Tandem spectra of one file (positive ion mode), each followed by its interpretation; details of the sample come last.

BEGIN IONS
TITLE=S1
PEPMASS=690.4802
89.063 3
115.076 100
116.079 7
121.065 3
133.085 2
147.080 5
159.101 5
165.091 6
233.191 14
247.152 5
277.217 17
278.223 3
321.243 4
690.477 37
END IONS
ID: [M+NH4]+ of C36H64O11; best candidate, uncertain: CCCCCCCCc1ccc(OCCOCCOCCOCCOCCOCCOCCOCCOCCOC(=O)CCC)cc1. Retention 458 s.
Peak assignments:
690.477: C36H68NO11+ precursor
277.217: C18H29O2+
233.191: C16H25O+
165.091: C10H13O2+
159.101: C8H15O3+
147.080: C10H11O+
115.076: C6H11O2+
Ranked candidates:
CCCCCCCCc1ccc(OCCOCCOCCOCCOCCOCCOCCOCCOCCOC(=O)CCC)cc1 as [M+NH4]+: 61%
C=COCCOCCOCCOCCOCCOCCOCCOCCOCCOCCOc1ccc(CCCCCCCC)cc1 as [M+NH4]+: 6%
CCCCCCCCc1ccc(OCCOCCOCCOCCOCCOCCOCCOCCOCCOCCOCCN)cc1 as [M+H]+: 5%
none of these: 28%

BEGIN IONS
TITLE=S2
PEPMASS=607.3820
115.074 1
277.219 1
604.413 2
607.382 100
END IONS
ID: Ion formula C32H56NaO9+; adduct and structure open. Another ion of the same compound would help confirm this. Retention 465 s.

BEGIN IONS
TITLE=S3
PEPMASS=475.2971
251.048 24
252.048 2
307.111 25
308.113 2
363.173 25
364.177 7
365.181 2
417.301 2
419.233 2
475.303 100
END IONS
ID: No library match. Ranked ion formulas (unconfirmed): C28H44O4P+ (score 0.74, explains 67%). The first would be C28H43O4P as [M+H]+. If C28H44O4P+: main product ions: 363.173 C20H28O4P+, 307.111 C16H20O4P+, 251.048 C12H12O4P+. Retention 470 s.

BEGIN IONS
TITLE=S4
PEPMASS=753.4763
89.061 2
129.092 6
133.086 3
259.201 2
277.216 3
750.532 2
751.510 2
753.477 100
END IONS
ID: Best ion formula, uncertain: C39H70NaO12+. Another ion of the same compound would help confirm this. Retention 471 s.
Peak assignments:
753.477: C39H70NaO12+ precursor
277.216: C18H29O2+
129.092: C7H13O2+
89.061: C4H9O2+

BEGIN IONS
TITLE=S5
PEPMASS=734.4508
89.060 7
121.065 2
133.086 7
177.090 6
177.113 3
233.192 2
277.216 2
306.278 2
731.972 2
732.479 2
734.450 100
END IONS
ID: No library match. Formula: undetermined. Low-mass fragments fit 121.065 C8H9O+, 89.060 C4H9O2+. Commonly read as 89.060 (polyethylene glycol unit), though other structures fit. Retention 477 s.

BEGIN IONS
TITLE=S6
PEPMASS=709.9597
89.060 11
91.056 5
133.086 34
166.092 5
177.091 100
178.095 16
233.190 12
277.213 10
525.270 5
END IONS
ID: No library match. Formula: undetermined. Low-mass fragments fit 89.060 C4H9O2+. Retention 479 s.

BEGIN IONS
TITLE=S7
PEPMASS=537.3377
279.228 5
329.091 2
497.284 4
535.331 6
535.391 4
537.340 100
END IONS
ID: Reads as siloxane background ion. A better scan would help confirm this. Retention 493 s.

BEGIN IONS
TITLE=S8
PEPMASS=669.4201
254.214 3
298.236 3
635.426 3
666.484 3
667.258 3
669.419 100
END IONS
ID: Best ion formula, uncertain: C34H62NaO11+. Another ion of the same compound would help confirm this. Retention 504 s.

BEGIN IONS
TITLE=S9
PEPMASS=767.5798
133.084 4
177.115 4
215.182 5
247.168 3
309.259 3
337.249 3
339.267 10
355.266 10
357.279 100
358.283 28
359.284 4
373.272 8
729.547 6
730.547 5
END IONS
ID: [M+H]+ of C48H78O7; a weak lead is CC(CCC(=O)OC(=O)CCC(C)C1CCC2C3C(O)CC4CC(O)CCC4(C)C3CCC12C)C1CCC2C3C(O)CC4CC(O)CCC4(C)C3CCC12C or something close to it. Another ion of the same compound would help confirm this. Retention 508 s.
Peak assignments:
357.279: C24H37O2+
339.267: C24H35O+

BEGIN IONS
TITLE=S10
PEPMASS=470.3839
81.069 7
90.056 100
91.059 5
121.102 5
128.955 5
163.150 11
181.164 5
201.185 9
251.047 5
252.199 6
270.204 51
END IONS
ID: Ion C27H52NO5+, likely [M+H]+ of C27H51NO5; structure open. Class: Carboxylic acids and derivatives. Another ion of the same compound would help confirm this. Retention 512 s.
Peak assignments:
201.185: C12H25O2+
121.102: C9H13+
90.056: C3H8NO2+

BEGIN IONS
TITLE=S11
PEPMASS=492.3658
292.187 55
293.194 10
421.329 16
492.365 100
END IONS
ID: Ion formula C27H51NNaO5+; adduct and structure open. Another ion of the same compound would help confirm this. Retention 512 s.

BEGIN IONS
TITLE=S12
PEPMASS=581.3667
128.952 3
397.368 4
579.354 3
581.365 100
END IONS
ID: Best ion formula, uncertain: C30H54NaO9+. Another ion of the same compound would help confirm this. Retention 513 s.

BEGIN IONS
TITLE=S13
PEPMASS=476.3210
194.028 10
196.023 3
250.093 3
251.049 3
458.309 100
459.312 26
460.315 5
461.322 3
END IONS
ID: Best ion formula, uncertain: C28H46NO3S+. Retention 519 s.
Peak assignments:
458.309: C28H44NO2S+ loss of H2O
194.028: C9H8NO2S+

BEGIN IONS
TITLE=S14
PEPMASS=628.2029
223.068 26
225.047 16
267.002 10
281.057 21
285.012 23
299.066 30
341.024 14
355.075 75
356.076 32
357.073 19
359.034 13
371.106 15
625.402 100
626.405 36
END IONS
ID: Reads as siloxane background ion. Retention 531 s.

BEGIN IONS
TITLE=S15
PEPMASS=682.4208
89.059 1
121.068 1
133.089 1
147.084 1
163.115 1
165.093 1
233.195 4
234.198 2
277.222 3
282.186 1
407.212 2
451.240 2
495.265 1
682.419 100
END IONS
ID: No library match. Formula: undetermined. Low-mass fragments fit 89.059 C4H9O2+. Commonly read as 89.059 (polyethylene glycol unit), though other structures fit. Retention 534 s.

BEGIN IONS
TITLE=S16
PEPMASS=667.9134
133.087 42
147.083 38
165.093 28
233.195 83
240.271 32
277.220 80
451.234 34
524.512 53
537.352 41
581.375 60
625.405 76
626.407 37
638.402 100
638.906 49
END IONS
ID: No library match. Formula: undetermined. Retention 537 s.

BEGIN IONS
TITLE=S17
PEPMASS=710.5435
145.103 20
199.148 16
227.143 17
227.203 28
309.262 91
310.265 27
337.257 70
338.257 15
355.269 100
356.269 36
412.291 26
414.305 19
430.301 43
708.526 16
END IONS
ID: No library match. Formula: undetermined. Retention 574 s.

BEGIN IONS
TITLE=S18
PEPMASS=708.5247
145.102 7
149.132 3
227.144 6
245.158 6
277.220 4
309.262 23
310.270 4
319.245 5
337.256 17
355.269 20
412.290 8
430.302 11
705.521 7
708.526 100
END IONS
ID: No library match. Formula: undetermined. Low-mass fragments fit 145.102 C11H13+. Retention 598 s.

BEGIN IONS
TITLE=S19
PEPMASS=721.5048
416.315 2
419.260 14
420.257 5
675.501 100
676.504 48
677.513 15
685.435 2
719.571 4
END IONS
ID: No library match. Ranked ion formulas (unconfirmed): C45H69O7+ (score 0.85, explains 82%). The first would be C45H68O7 as [M+H]+. If C45H69O7+: fragment formulas: 677.513 C44H69O5+, 675.501 C44H67O5+, 419.260 C28H35O3+. Losses from the precursor: CH2O2 to 675.501. Retention 649 s.

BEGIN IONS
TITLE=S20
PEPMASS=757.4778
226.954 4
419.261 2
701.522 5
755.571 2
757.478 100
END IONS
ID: Best ion formula, uncertain: C39H70N2O10P+. A better scan would help confirm this. Retention 660 s.

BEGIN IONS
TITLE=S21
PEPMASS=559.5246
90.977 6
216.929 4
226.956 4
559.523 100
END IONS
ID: Reads as inorganic or metal-containing ion. Retention 674 s.

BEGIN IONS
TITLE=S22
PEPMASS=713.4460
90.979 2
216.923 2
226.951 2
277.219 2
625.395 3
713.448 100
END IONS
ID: Best ion formula, uncertain: C36H66NaO12+. Another ion of the same compound would help confirm this. Retention 710 s.

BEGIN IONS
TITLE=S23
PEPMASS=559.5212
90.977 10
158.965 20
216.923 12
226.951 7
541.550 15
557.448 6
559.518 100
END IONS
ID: Reads as inorganic or metal-containing ion. Retention 719 s.

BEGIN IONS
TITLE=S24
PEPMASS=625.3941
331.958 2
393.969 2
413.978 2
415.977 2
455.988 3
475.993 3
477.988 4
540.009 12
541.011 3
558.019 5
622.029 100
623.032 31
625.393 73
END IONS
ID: Best ion formula, uncertain: C32H58NaO10+. Another ion of the same compound would help confirm this. Much of the strong signal is not assigned to this ion. Retention 725 s.

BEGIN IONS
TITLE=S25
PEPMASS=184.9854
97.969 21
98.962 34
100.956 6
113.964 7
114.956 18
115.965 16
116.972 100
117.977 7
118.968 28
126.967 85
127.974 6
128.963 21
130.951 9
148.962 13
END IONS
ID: Reads as inorganic or metal-containing ion. Retention 733 s.

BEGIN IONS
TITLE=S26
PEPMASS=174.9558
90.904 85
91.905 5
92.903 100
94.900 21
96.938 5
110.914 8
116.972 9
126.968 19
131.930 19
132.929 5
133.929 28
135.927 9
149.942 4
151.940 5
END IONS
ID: Reads as inorganic or metal-containing ion. Retention 734 s.

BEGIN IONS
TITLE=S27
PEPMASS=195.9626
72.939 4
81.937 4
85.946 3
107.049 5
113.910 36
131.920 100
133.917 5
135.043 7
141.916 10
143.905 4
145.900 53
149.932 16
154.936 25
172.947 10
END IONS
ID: Reads as inorganic or metal-containing ion. Retention 739 s.

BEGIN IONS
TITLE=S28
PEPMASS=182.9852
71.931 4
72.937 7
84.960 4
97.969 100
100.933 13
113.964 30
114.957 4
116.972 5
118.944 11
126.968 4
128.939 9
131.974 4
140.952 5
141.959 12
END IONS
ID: Reads as inorganic or metal-containing ion. Retention 741 s.

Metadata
Sample origin: Homo sapiens
Acquired on: maXis
Study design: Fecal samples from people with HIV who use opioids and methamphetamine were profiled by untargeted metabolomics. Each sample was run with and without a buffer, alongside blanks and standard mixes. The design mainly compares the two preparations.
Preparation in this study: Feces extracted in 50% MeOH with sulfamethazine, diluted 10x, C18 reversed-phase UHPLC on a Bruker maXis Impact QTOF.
This injection: material: feces; clinical group: HIV infection with opioid and methamphetamine addiction; method: C18 RP-UHPLC, Bruker maXis Impact; treatment: with buffer; extract: 50% methanol
Title: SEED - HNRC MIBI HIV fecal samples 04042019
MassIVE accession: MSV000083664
